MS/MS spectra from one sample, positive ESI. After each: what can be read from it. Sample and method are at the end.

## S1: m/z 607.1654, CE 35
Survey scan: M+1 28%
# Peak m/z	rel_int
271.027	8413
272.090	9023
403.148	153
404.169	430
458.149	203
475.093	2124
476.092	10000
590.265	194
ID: Tentative composition C28H31O15+. A better scan would help confirm this. RT 51.9 min.

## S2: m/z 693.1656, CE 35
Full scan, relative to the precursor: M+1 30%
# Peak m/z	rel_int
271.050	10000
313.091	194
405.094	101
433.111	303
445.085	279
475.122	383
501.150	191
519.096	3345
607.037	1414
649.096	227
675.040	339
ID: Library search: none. Candidate ion formulas, none certain: C30H30N4NaO14+, score 0.09. RT 51.9 min.

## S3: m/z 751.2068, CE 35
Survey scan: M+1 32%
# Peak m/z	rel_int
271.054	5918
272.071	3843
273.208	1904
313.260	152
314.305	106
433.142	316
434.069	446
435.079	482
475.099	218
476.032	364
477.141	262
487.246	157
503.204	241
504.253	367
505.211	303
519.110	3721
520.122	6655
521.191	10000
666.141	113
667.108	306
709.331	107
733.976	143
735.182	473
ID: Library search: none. Candidate ion formulas, none certain: C28H40N4O18P+, score 0.11. RT 52.0 min.

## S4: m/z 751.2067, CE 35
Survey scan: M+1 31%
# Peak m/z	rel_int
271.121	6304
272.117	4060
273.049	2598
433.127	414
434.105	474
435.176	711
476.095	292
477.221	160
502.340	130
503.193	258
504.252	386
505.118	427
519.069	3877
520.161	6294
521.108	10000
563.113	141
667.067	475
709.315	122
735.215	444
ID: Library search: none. Candidate ion formulas, none certain: C28H40N4O18P+, score 0.19. RT 52.0 min.

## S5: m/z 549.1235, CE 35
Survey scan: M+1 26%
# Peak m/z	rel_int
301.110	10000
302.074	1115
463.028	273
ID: Tentative composition C25H25O14+. A better scan would help confirm this. RT 52.0 min.

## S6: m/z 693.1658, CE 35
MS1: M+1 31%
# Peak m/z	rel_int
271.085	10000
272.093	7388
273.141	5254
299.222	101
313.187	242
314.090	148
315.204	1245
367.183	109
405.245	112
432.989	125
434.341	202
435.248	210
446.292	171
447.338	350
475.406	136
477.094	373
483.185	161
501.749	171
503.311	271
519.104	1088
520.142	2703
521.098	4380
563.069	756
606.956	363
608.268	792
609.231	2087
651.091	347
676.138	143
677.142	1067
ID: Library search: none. Candidate ion formulas, none certain: C32H29N4O14+, score 0.10. RT 52.1 min.

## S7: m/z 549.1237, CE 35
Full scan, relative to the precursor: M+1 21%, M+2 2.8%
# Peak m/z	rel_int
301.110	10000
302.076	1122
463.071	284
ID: Tentative composition C25H25O14+. A better scan would help confirm this. RT 52.1 min.

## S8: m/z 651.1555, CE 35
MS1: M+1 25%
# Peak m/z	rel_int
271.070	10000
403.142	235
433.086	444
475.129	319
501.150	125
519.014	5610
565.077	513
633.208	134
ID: The ion is C29H31O17+. A better scan would help confirm this. Much of the strong signal is not assigned to this ion. RT 52.1 min.

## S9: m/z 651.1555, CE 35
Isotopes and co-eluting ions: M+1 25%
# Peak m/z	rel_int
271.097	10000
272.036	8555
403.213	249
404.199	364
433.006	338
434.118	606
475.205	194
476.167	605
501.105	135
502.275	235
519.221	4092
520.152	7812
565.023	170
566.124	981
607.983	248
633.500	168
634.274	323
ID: The ion is C29H31O17+. A better scan would help confirm this. Estimated probability 0.98. RT 52.1 min.
Fragment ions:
- 271.097 = C16H15O4+

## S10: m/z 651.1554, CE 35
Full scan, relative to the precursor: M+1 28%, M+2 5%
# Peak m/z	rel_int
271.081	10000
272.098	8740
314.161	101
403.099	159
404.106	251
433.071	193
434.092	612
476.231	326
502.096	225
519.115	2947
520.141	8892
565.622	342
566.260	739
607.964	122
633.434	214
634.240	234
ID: The ion is C29H31O17+. A better scan would help confirm this. RT 52.2 min.

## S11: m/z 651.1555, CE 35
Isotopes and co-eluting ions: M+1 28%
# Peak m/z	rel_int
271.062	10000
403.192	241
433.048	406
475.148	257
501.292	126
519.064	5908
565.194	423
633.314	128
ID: Tentative composition C29H31O17+. RT 52.2 min.

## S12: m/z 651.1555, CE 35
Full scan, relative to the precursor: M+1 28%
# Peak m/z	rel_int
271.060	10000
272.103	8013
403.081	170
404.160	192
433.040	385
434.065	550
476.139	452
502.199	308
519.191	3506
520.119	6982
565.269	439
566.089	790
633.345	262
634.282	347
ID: The ion is C29H31O17+. A better scan would help confirm this. Estimated probability 0.98. RT 52.2 min.
Fragment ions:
- 520.119 = C24H24O13+•
- 271.060 = C15H11O5+

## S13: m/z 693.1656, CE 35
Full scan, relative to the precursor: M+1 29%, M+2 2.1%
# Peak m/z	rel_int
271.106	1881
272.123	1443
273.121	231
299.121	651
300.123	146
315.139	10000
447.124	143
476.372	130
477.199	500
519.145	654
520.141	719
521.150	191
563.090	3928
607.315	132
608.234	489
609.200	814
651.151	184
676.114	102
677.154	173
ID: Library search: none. Candidate ion formulas, none certain: C39H28F3N2O5S+, score 0.33. RT 52.2 min.

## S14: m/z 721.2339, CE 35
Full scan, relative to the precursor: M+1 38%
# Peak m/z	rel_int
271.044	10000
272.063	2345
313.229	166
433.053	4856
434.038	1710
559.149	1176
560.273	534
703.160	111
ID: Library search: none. Candidate ion formulas, none certain: C42H36F3N2O4S+, score 0.16. RT 52.2 min.

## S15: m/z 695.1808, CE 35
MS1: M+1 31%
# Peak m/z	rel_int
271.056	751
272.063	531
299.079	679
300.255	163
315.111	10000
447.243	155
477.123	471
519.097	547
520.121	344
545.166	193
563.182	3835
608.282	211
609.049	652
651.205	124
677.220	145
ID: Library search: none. Candidate ion formulas, none certain: C25H36N4O17P+, score 0.08. RT 52.2 min.

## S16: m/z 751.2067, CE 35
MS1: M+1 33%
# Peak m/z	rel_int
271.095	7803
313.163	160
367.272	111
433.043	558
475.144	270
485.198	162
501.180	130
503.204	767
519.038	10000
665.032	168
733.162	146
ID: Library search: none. Candidate ion formulas, none certain: C32H40NaO19+, score 0.54. The first would be C32H40O19 as [M+Na]+. If C32H40NaO19+: fragment formulas: 519.038 C20H16NaO15+, 503.204 C28H32NaO7+, 433.043 C10H18NaO17+, 271.095 C16H15O4+. RT 52.3 min.

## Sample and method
Listed for the study as a whole: Petroselinum crispum, blank sample
MS platform: LTQ-FT (Thermo Fisher Scientific)
This injection: treatment: greenhouse grown, 15N labeled; tissue: shoot; organism: Petroselinum crispum
Dataset: LC-MS analysis of parsley
